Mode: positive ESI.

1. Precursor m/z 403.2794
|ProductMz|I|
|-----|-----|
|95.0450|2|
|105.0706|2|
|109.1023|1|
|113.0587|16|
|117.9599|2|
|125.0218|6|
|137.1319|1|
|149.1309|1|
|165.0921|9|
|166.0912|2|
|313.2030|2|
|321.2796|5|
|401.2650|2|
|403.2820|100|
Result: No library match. No confident formula. Small ions: 137.1319 C10H17+, 105.0706 C8H9+. Retention time: 693 s.

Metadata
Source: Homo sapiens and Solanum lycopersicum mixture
Acquired on: maXis
Preparation in this study: Extraction in 70/30 MeOH/water, Oasis HLB SPE, resuspension with amitriptyline internal standard. UHPLC on Kinetex C18 or C18 polar columns, Maxis II qTOF, positive mode, triplicate injections.
Material: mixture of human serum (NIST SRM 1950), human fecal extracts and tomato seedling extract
Serum percent: 0
Extract: 70/30 methanol/water, SPE Oasis HLB
Title: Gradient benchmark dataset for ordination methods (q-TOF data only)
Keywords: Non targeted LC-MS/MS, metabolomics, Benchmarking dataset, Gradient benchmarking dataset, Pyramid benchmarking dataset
